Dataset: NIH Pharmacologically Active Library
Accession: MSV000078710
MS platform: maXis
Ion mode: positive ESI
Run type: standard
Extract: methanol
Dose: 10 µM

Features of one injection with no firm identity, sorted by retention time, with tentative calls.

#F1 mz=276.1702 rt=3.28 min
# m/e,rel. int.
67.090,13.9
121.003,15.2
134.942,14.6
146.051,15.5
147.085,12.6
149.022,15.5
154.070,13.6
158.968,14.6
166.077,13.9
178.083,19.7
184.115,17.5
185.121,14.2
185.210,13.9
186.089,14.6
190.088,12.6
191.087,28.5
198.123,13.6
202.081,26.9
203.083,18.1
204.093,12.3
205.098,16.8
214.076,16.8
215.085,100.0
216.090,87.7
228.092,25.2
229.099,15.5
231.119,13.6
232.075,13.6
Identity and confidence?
Tentative composition C15H22N3O2+. A better scan would help confirm this. Much of the strong signal is not assigned to this ion.

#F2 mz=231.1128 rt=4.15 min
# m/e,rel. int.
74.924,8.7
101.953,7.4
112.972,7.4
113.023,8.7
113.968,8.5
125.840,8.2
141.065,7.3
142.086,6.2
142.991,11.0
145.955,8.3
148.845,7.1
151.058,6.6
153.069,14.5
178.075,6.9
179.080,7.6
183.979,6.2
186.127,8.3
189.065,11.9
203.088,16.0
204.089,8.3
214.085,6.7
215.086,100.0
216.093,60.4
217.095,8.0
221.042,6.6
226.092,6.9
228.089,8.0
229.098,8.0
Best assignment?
Tentative composition C13H15N2O2+. Much of the strong signal is not assigned to this ion.

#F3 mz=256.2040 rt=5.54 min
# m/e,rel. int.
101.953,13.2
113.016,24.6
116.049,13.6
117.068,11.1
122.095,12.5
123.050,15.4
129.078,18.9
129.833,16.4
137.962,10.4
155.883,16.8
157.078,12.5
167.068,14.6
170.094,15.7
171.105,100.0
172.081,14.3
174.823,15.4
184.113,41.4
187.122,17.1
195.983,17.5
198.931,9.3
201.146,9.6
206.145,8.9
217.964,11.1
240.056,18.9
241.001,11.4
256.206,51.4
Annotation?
Tentative composition C18H26N+. A better scan would help confirm this.

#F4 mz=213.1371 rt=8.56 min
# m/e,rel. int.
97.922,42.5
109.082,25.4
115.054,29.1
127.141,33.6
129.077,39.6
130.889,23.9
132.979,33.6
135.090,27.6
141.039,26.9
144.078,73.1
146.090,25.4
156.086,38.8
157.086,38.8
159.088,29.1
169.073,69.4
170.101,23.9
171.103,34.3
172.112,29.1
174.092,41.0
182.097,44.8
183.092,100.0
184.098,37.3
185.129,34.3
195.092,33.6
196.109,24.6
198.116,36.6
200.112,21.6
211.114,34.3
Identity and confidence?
Tentative composition C14H17N2+. A better scan would help confirm this. Much of the strong signal is not assigned to this ion.

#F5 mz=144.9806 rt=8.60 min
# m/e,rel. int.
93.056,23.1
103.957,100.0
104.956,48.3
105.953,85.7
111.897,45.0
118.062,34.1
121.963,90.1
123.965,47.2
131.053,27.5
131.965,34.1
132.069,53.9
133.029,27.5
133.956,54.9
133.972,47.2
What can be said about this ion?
Likely inorganic or metal-containing ion.

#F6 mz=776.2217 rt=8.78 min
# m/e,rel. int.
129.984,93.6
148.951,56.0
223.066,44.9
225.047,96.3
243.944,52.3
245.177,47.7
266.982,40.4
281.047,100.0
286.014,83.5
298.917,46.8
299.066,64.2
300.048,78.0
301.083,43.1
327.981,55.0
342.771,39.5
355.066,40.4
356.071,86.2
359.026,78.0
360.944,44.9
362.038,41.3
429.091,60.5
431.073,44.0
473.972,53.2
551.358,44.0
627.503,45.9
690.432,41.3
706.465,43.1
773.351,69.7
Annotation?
Likely siloxane background ion. A better scan would help confirm this.

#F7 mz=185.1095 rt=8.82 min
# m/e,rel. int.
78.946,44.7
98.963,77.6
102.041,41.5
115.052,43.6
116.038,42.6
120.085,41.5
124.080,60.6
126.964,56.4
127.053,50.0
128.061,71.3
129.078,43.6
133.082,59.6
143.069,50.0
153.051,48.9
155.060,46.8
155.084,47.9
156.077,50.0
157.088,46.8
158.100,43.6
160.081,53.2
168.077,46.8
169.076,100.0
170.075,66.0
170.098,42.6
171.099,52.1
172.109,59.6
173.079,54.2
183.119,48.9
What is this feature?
Tentative composition C12H13N2+. A better scan would help confirm this. Much of the strong signal is not assigned to this ion.

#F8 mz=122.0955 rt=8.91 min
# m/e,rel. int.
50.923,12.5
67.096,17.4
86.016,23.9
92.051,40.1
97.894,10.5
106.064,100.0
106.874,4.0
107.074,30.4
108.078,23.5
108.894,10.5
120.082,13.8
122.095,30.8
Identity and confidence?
Likely formula C8H11N ([M+H]+, ion C8H12N+). A better scan would help confirm this.
Possible structures for C8H11N [M+H]+ (probability): 0.49 N,N-Dimethylaniline, CN(C)c1ccccc1; 0.10 2,4,6-Trimethylpyridine, Cc1cc(C)nc(C)c1; 0.41 other
